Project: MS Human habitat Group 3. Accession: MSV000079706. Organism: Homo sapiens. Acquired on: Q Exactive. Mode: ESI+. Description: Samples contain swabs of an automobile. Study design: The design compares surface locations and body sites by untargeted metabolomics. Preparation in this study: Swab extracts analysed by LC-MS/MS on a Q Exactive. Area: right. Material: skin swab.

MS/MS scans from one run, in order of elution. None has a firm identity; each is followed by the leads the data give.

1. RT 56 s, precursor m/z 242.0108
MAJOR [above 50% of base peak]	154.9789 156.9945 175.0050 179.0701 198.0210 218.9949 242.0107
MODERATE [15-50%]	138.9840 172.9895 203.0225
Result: Likely iron adduct ion: FeC8H12NO4+. Estimated probability 0.91.

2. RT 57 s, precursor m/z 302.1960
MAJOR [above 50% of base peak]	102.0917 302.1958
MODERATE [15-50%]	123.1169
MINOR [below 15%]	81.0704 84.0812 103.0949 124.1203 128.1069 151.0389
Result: Tentatively CC1(C)CC(OC(=O)CCC(=O)O)CC(C)(C)N1CCO (C15H27NO5, [M+H]+). Estimated probability 0.66.
Possible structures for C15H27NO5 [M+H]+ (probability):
- CC1(C)CC(OC(=O)CCC(=O)O)CC(C)(C)N1CCO 66%
- CC1(C)CC(O)CC(C)(C)N1CCOC(=O)CCC(=O)O 5%
- CCON1C(C)(C)CC(OC(=O)CCC(=O)O)CC1(C)C 4%
- CC(O)N1C(C)(C)CC(OC(=O)CCC(=O)O)CC1(C)C 3%
- something else 22%
Peak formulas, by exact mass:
- m/z 81.0704 C6H9+
- m/z 102.0917 C5H12NO+
- m/z 123.1169 C9H15+
- m/z 151.0389 C8H7O3+
- m/z 302.1958 precursor

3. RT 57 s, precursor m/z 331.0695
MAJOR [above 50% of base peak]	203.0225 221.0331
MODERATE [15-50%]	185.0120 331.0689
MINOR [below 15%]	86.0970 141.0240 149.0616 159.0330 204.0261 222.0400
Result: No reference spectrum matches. No confident formula. Losses from the precursor: C6H10O4 to 185.0120.

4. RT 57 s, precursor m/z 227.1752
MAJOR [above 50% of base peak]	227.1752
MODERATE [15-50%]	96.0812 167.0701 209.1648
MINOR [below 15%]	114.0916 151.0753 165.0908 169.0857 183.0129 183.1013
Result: Composition C12H23N2O2+; not identified further. A better scan would help confirm this.

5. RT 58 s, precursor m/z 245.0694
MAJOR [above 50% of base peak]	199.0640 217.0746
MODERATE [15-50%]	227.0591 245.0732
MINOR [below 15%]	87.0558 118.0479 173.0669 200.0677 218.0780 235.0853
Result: Likely metal adduct ion. Estimated probability 0.85.

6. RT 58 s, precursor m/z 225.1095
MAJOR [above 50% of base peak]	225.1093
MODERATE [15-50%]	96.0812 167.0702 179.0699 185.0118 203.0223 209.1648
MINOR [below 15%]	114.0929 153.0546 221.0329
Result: C10H18NaO4+; most likely C10H18O4 as [M+Na]+. No structure assigned.

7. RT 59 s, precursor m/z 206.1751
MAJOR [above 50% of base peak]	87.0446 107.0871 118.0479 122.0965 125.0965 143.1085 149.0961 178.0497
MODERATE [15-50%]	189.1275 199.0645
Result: Tentative composition C10H24NO3+. Some main peaks are unassigned, so the spectrum may be mixed.

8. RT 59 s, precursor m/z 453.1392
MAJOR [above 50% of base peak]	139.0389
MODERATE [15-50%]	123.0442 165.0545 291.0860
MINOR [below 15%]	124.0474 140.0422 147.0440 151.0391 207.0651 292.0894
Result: [M+H]+ of C21H24O11; a weak lead is Catechin 7-O-glucopyranoside, OCC1OC(Oc2cc(O)c3c(c2)OC(c2ccc(O)c(O)c2)C(O)C3)C(O)C(O)C1O or something close to it. Likely class: Flavonoids. Estimated probability 0.50.
Possible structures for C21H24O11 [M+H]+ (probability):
- Catechin 7-O-glucopyranoside, OCC1OC(Oc2cc(O)c3c(c2)OC(c2ccc(O)c(O)c2)C(O)C3)C(O)C(O)C1O 50%
- Catechin-5-O-glucoside, OCC1OC(Oc2cc(O)cc3c2CC(O)C(c2ccc(O)c(O)c2)O3)C(O)C(O)C1O 17%
- Catechin 4'-O-glucopyranoside, OCC1OC(Oc2ccc(C3Oc4cc(O)cc(O)c4CC3O)cc2O)C(O)C(O)C1O 7%
- Catechin 3'-glucoside, OCC1OC(Oc2cc(C3Oc4cc(O)cc(O)c4CC3O)ccc2O)C(O)C(O)C1O 5%
- something else 21%
Peak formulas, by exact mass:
- m/z 123.0442 C7H7O2+
- m/z 139.0389 C7H7O3+
- m/z 147.0440 C9H7O2+
- m/z 165.0545 C9H9O3+
- m/z 207.0651 C11H11O4+
- m/z 291.0860 C15H15O6+

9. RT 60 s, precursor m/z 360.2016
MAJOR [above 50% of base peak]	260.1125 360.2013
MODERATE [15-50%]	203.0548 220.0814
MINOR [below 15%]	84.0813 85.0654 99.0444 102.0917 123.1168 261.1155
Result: Tentative composition C17H30NO7+. A better scan would help confirm this. Estimated probability 0.65.
Peak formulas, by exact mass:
- m/z 84.0813 C5H10N+
- m/z 85.0654 C5H9O+
- m/z 99.0444 C5H7O2+
- m/z 102.0917 C5H12NO+
- m/z 203.0548 C8H11O6+
- m/z 220.0814 C8H14NO6+
- m/z 260.1125 C11H18NO6+
- m/z 360.2013 precursor

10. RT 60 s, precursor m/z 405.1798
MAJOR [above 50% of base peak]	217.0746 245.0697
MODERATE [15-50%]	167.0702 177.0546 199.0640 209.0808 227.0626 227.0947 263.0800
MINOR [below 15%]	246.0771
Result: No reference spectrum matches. Tentative formulas, best first: C16H29N4O6S+ (score 0.16, explains 89%).

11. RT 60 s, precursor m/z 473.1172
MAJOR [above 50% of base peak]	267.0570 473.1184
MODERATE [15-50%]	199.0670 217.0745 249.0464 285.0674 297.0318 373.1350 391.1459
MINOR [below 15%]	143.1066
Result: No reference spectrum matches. No confident formula. Fragments with one fitting formula: 143.1066 C8H15O2+.

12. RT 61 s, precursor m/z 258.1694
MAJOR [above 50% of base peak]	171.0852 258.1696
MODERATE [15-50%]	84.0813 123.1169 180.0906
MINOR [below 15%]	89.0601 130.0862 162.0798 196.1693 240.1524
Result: Composition C13H24NO4+; not identified further. A better scan would help confirm this.

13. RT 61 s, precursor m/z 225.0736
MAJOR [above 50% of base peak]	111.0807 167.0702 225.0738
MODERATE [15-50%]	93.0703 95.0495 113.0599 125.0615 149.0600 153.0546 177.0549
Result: C9H14NaO5+; most likely C9H14O5 as [M+Na]+. No structure assigned. Another ion of the same compound would help confirm this. Estimated probability 0.70.
Peak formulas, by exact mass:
- m/z 93.0703 C7H9+
- m/z 95.0495 C6H7O+
- m/z 111.0807 C7H11O+
- m/z 113.0599 C6H9O2+
- m/z 149.0600 C9H9O2+ (H5NaO3 lost)
- m/z 153.0546 C8H9O3+ (CH5NaO2 lost)
- m/z 167.0702 C9H11O3+ (H3NaO2 lost)
- m/z 225.0738 precursor

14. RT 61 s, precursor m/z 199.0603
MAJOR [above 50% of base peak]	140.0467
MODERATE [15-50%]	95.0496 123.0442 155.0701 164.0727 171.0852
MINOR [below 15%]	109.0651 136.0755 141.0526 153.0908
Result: [M+H]+ of C9H10O5; a weak lead is Syringic acid, COc1cc(C(=O)O)cc(OC)c1O or something close to it. Likely class: Benzene and substituted derivatives. Estimated probability 0.53.
Possible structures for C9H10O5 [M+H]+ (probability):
- Syringic acid, COc1cc(C(=O)O)cc(OC)c1O 33%
- 3-Hydroxy-4,5-dimethoxybenzoic acid, COc1cc(C(=O)O)cc(O)c1OC 16%
- something else 51%
Peak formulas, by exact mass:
- m/z 95.0496 C6H7O+
- m/z 109.0651 C7H9O+ (C2H2O4 lost)
- m/z 123.0442 C7H7O2+ (C2H4O3 lost)
- m/z 140.0467 C7H8O3+•
- m/z 155.0701 C8H11O3+ (CO2 lost)

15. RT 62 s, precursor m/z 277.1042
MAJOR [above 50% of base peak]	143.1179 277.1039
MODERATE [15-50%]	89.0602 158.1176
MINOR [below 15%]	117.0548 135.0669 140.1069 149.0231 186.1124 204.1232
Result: Tentative composition C13H18NaO5+. The call may need more than this one scan.

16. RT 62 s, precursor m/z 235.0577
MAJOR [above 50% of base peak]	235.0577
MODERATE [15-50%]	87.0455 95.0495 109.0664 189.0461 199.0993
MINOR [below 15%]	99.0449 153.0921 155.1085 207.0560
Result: Composition C10H12NaO5+; not identified further. Another ion of the same compound would help confirm this.

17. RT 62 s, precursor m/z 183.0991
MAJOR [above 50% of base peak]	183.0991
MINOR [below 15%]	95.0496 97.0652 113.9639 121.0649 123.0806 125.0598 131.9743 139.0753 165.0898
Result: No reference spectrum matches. No confident formula. Losses from the precursor: H2O to 165.0898. Fragments with one fitting formula: 125.0598 C7H9O2+.

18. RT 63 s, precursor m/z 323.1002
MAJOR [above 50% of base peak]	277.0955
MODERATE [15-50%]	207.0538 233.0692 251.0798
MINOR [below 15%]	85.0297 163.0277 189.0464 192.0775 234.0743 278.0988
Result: Likely metal adduct ion. Estimated probability 0.51.

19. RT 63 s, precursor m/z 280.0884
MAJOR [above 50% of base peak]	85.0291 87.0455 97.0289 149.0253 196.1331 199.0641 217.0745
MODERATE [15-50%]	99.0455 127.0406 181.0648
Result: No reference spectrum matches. No confident formula.

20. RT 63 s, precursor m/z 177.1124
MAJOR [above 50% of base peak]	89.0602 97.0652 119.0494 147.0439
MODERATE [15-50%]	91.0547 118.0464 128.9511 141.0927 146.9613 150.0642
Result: Composition C8H17O4+; not identified further. Some main peaks are unassigned, so the spectrum may be mixed.

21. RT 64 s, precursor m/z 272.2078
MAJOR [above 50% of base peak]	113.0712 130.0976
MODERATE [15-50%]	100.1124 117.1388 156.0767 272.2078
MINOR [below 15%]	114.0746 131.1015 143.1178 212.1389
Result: Tentative composition C12H26N5O2+. Estimated probability 0.65.
Peak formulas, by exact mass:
- m/z 100.1124 C6H14N+
- m/z 113.0712 C5H9N2O+
- m/z 117.1388 C6H17N2+
- m/z 130.0976 C5H12N3O+
- m/z 143.1178 C7H15N2O+
- m/z 156.0767 C6H10N3O2+
- m/z 272.2078 precursor

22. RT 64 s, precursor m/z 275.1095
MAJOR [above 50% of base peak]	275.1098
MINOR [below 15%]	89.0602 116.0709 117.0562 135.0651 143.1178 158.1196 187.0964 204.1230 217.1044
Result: Tentative composition C10H20NaO7+. A better scan would help confirm this.

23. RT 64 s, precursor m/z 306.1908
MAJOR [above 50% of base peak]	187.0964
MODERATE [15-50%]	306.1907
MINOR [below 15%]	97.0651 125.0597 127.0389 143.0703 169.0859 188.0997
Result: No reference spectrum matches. Tentative formulas, best first: C14H28NO6+ (score 0.79, explains 77%). If C14H28NO6+: fragment formulas: 187.0964 C9H15O4+, 143.0703 C7H11O3+.

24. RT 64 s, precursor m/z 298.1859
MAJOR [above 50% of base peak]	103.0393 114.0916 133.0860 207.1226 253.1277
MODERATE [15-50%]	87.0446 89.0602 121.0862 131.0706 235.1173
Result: Composition C12H28NO7+; not identified further. A better scan would help confirm this. Estimated probability 0.93.
Peak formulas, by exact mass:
- m/z 87.0446 C4H7O2+
- m/z 89.0602 C4H9O2+
- m/z 103.0393 C4H7O3+
- m/z 121.0862 C5H13O3+
- m/z 131.0706 C6H11O3+
- m/z 207.1226 C9H19O5+ (C3H9NO2 lost)
- m/z 235.1173 C10H19O6+ (C2H9NO lost)
- m/z 253.1277 C10H21O7+ (C2H7N lost)

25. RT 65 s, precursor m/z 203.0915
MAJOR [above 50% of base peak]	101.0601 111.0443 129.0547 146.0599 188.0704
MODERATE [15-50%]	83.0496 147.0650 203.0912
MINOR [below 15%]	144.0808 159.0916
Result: Tentative composition C9H15O5+. Estimated probability 0.62.
Peak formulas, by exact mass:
- m/z 83.0496 C5H7O+
- m/z 101.0601 C5H9O2+
- m/z 111.0443 C6H7O2+ (C3H8O3 lost)
- m/z 129.0547 C6H9O3+ (C3H6O2 lost)
- m/z 203.0912 precursor

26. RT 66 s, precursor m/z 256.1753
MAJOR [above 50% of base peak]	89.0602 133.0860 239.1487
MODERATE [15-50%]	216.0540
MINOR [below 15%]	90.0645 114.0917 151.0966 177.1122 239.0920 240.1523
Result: Tentatively pentaethylene glycol, OCCOCCOCCOCCOCCO (C10H22O6, [M+NH4]+). Estimated probability 0.52.
Possible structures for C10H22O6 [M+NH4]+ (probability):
- pentaethylene glycol, OCCOCCOCCOCCOCCO 52%
- something else 48%
Peak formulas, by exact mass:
- m/z 89.0602 C4H9O2+
- m/z 151.0966 C6H15O4+
- m/z 177.1122 C8H17O4+ (C2H9NO2 lost)
- m/z 239.1487 C10H23O6+ (NH3 lost)

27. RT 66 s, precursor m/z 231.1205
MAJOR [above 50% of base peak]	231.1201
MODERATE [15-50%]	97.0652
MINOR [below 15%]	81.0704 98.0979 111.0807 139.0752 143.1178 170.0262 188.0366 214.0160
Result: Composition C9H20NaO5+; not identified further. Another ion of the same compound would help confirm this.

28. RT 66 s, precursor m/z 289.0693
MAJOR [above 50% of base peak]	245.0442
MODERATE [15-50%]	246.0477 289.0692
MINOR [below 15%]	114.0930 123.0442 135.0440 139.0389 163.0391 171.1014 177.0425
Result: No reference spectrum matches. No confident formula. Fragments with one fitting formula: 139.0389 C7H7O3+, 123.0442 C7H7O2+.

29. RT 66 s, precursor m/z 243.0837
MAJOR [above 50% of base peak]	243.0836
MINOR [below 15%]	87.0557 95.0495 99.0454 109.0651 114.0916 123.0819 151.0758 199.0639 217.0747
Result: Composition C9H16NaO6+; not identified further. Another ion of the same compound would help confirm this.

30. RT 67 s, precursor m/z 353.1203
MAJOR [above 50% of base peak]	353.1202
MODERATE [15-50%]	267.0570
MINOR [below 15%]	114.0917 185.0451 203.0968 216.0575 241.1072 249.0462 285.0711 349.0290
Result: Composition C15H22NaO8+; not identified further. Another ion of the same compound would help confirm this.

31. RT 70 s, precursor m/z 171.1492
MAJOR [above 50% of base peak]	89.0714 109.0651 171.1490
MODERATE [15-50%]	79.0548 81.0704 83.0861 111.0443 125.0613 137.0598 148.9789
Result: Tentative composition C9H19N2O+. The call may need more than this one scan. Some main peaks are unassigned, so the spectrum may be mixed.

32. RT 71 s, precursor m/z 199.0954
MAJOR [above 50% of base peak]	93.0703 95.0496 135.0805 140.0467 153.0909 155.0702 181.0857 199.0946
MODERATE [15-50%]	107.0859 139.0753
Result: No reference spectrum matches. No confident formula. Losses from the precursor: H2O to 181.0857, CH2O2 to 153.0909, C2H4O2 to 139.0753, CH2O2 + H2O to 135.0805. Fragments with one fitting formula: 155.0702 C8H11O3+, 135.0805 C9H11O+, 107.0859 C8H11+, 95.0496 C6H7O+, 93.0703 C7H9+.

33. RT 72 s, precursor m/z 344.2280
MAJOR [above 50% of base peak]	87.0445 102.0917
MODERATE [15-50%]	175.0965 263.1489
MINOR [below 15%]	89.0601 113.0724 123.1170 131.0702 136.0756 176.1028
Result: Tentative composition C14H34NO8+. A better scan would help confirm this. Estimated probability 0.77.
Peak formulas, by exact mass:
- m/z 87.0445 C4H7O2+
- m/z 89.0601 C4H9O2+
- m/z 123.1170 C9H15+
- m/z 131.0702 C6H11O3+
- m/z 175.0965 C8H15O4+
- m/z 263.1489 C12H23O6+ (C2H11NO2 lost)

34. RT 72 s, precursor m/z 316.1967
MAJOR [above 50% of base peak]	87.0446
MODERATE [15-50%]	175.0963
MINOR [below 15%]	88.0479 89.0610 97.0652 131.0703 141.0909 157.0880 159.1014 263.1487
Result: Tentative composition C12H30NO8+. Estimated probability 0.66.
Peak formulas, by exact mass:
- m/z 87.0446 C4H7O2+
- m/z 97.0652 C6H9O+
- m/z 131.0703 C6H11O3+
- m/z 141.0909 C8H13O2+
- m/z 263.1487 C12H23O6+ (2 H2O + NH3 lost)
